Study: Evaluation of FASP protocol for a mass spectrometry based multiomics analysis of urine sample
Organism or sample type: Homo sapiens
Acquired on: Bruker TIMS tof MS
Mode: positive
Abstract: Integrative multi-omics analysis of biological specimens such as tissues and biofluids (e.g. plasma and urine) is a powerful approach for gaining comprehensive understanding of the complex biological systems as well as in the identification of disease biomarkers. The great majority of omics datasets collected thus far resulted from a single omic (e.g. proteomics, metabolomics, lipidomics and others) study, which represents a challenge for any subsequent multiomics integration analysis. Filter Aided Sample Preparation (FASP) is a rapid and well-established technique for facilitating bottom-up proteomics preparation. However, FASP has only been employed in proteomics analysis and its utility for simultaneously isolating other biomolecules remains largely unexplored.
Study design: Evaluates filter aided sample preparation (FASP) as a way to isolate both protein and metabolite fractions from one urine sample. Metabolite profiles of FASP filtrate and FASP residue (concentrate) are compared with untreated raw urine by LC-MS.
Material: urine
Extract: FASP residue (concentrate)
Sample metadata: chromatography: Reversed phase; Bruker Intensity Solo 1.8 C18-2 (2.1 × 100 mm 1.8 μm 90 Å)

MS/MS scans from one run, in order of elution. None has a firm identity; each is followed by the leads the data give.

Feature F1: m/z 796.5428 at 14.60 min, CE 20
(796.5397 13)[C44H79NO9P+ (precursor)] (794.5977 13) (780.5433 20) (737.4626 12) (702.1642 12) (625.5657 8) (614.4816 11) (544.4888 9)[C32H66NO5+] (184.0717 100)[C5H15NO4P+] (146.9812 13)
Result: Tentative composition C44H79NO9P+. This scan alone may not settle the call. Confidence 0.72.

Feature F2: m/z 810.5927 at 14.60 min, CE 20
(810.5925 8)[C46H85NO8P+ (precursor)] (808.5732 8) (805.5388 2) (781.5453 2) (184.0719 100)[C5H15NO4P+] (146.9792 5) (124.9985 5)[C2H6O4P+]
Result: C46H85NO8P+; most likely C46H84NO8P as [M+H]+. No structure assigned. Class: Glycerophospholipids. This scan alone may not settle the call. Confidence 0.90.

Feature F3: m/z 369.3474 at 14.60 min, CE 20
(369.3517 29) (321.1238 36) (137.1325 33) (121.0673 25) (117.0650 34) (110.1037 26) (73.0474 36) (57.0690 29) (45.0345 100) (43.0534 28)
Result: Tentative composition C27H45+. This scan alone may not settle the call. Some main peaks are unassigned, so the spectrum may be mixed.

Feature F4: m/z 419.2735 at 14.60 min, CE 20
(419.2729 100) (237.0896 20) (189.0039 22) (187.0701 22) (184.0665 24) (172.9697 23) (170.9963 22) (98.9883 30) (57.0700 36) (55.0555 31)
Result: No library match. No confident formula. By mass alone: 57.0700 C4H9+.

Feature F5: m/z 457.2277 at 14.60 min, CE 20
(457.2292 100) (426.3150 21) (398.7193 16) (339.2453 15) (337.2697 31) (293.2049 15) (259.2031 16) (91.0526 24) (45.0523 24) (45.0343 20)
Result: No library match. No confident formula.

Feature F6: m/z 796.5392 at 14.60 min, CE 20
(796.5397 37)[C44H79NO9P+ (precursor)] (794.5936 14) (794.1505 9) (780.5504 17) (737.4606 14) (613.4774 19) (481.2282 8) (184.0714 100)[C5H15NO4P+] (146.9803 10) (57.0686 9)[C4H9+]
Result: Tentative composition C44H79NO9P+. This scan alone may not settle the call. Confidence 0.72.

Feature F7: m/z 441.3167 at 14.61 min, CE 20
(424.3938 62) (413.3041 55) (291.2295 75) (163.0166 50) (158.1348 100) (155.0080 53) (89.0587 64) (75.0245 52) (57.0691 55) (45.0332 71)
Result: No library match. No confident formula. By mass alone: 89.0587 C4H9O2+, 57.0691 C4H9+, 45.0332 C2H5O+.

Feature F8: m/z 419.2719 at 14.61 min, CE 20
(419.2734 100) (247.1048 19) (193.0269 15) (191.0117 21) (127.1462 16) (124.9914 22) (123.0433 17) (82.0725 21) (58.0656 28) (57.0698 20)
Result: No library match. No confident formula. By mass alone: 123.0433 C7H7O2+, 57.0698 C4H9+.

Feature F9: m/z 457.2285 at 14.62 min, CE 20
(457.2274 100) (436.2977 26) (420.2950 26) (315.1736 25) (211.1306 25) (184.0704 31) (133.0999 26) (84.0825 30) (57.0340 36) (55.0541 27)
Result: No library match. No confident formula. By mass alone: 133.0999 C10H13+, 55.0541 C4H7+.

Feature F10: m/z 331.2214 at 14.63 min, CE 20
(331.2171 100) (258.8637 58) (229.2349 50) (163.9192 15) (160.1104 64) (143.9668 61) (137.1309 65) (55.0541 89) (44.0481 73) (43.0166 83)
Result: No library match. No confident formula. By mass alone: 55.0541 C4H7+.

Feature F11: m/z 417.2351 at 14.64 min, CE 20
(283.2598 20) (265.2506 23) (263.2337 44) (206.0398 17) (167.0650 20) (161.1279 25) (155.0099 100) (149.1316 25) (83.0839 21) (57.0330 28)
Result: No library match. No confident formula. By mass alone: 149.1316 C11H17+, 57.0330 C3H5O+.

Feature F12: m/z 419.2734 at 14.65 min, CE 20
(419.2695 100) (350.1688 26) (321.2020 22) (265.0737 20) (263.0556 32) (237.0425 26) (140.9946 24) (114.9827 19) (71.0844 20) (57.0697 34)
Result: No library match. No confident formula. By mass alone: 57.0697 C4H9+.

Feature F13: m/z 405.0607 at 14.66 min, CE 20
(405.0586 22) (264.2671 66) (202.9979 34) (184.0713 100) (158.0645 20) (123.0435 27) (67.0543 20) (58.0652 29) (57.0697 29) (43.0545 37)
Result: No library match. No confident formula. By mass alone: 123.0435 C7H7O2+, 58.0652 C3H8N+, 57.0697 C4H9+.

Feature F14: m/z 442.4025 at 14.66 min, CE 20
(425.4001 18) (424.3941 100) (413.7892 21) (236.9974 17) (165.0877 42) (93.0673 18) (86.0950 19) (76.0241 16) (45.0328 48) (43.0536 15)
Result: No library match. No confident formula. Precursor loses H2O to 424.3941. By mass alone: 45.0328 C2H5O+, 43.0536 C3H7+.

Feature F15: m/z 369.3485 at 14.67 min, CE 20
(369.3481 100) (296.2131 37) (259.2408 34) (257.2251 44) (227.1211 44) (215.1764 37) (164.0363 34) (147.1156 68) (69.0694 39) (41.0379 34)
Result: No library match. No confident formula. By mass alone: 147.1156 C11H15+, 69.0694 C5H9+, 41.0379 C3H5+.

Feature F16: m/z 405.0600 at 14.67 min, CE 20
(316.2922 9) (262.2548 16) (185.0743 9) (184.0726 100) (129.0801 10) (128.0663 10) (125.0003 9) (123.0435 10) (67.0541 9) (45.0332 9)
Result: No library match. Ranked ion formulas (unconfirmed): C11H23N2O8P2S+ (63% of fragment height). By mass alone: 123.0435 C7H7O2+, 67.0541 C5H7+, 45.0332 C2H5O+.

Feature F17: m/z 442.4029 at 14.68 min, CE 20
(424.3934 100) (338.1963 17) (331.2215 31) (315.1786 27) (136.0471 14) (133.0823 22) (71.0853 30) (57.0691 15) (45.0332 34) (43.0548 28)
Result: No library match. No confident formula. Precursor loses H2O to 424.3934. By mass alone: 71.0853 C5H11+, 57.0691 C4H9+, 45.0332 C2H5O+.

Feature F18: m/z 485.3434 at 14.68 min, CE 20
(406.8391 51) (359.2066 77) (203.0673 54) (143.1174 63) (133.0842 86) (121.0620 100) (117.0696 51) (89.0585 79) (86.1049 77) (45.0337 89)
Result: Tentative composition C27H49O7+. This spectrum alone may not be enough to confirm it.

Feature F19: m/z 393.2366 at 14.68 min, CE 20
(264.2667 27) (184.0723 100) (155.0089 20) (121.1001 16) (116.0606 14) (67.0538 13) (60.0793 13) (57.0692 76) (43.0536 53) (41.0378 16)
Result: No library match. No confident formula. By mass alone: 121.1001 C9H13+, 67.0538 C5H7+, 57.0692 C4H9+, 43.0536 C3H7+, 41.0378 C3H5+.

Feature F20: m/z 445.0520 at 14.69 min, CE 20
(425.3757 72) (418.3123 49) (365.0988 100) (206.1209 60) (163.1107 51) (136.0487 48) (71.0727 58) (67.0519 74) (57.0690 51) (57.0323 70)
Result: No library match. No confident formula. By mass alone: 163.1107 C11H15O+, 57.0690 C4H9+.

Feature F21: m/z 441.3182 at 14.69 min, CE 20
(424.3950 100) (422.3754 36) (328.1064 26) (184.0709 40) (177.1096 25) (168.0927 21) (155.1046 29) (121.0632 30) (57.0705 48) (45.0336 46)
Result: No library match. No confident formula. By mass alone: 45.0336 C2H5O+.

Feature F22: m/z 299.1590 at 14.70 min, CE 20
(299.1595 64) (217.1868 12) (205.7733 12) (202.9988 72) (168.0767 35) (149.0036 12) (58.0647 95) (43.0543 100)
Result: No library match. No confident formula. By mass alone: 58.0647 C3H8N+, 43.0543 C3H7+.

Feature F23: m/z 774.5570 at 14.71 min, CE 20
(772.5793 5) (758.5495 7) (757.5502 9) (756.5486 34)[C42H79NO8P+ (loss of H2O)] (605.5397 4) (251.2336 4) (194.9997 4) (185.0764 13) (184.0724 100)[C5H15NO4P+] (124.9980 14)[C2H6O4P+]
Result: C42H81NO9P+; most likely C42H80NO9P as [M+H]+. No structure assigned. Class: Glycerophospholipids. Confidence 0.93.

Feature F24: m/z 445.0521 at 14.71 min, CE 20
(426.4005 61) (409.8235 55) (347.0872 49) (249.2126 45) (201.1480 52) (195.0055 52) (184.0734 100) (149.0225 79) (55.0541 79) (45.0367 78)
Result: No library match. No confident formula. By mass alone: 55.0541 C4H7+.

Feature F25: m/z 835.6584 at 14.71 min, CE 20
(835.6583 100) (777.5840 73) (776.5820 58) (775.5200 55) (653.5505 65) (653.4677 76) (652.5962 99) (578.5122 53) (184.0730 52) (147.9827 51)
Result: Tentative composition C47H93N2NaO6P+. This scan alone may not settle the call.

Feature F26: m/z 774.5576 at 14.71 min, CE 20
(774.5573 8)[C42H81NO9P+ (precursor)] (758.5479 4) (757.5509 17) (756.6234 4) (756.5471 35)[C42H79NO8P+ (loss of H2O)] (717.5868 4) (634.6201 4) (185.0724 5) (184.1216 5) (184.0721 100)[C5H15NO4P+]
Result: Tentative composition C42H81NO9P+. This spectrum alone may not be enough to confirm it. Confidence 0.71.

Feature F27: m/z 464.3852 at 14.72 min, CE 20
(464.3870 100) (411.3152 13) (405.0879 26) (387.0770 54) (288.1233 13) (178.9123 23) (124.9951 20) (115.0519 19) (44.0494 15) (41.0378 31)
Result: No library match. No confident formula. By mass alone: 44.0494 C2H6N+, 41.0378 C3H5+.

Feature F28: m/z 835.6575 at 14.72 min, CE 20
(835.6561 67)[C47H93N2NaO6P+ (precursor)] (788.5322 20) (776.5922 30) (653.6093 29) (653.5896 28)[C41H78N2NaO2+] (652.5935 100)[C42H79NNaO2+] (652.5341 29) (184.0755 33) (146.9802 81)[C2H5NaO4P+] (145.0508 36)
Result: Tentative composition C47H93N2NaO6P+. Confidence 0.57.

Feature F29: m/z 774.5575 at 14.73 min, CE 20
(774.5551 8)[C42H81NO9P+ (precursor)] (758.5494 3) (757.5462 9) (756.5456 20) (621.4791 3) (496.3357 4) (477.3451 3) (185.0877 3) (184.0715 100)[C5H15NO4P+] (109.0971 3)
Result: C42H81NO9P+; most likely C42H80NO9P as [M+H]+. No structure assigned. Confidence 0.75.

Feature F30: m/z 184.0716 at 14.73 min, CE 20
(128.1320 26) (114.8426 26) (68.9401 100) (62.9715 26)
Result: Composition C5H15NO4P+; not identified further. May be an in-source fragment. Some main peaks are unassigned, so the spectrum may be mixed.

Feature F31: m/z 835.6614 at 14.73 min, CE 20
(835.6616 49)[C47H93N2NaO6P+ (precursor)] (833.5826 40) (654.6086 22) (653.5999 40) (652.5948 99)[C42H79NNaO2+] (651.5277 54) (650.5815 32) (366.2150 23)[C18H34NNaO3P+] (216.9229 30) (184.0721 100)
Result: Tentative composition C47H93N2NaO6P+. Another ion of the same compound would help confirm this. Confidence 0.80.

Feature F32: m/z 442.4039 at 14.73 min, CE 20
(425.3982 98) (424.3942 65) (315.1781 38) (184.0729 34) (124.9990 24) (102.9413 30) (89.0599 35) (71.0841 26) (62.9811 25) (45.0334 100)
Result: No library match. No confident formula. Precursor loses H2O to 424.3942. By mass alone: 45.0334 C2H5O+.

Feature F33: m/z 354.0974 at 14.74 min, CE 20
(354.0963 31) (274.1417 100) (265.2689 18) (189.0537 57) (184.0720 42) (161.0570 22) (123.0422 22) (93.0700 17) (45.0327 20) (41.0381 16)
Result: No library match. No confident formula. Precursor loses SO3 to 274.1417. By mass alone: 45.0327 C2H5O+, 41.0381 C3H5+.

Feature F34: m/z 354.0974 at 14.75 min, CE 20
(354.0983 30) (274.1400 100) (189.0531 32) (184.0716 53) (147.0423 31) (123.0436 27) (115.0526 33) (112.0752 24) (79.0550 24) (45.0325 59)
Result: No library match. No confident formula. By mass alone: 123.0436 C7H7O2+, 112.0752 C6H10NO+.
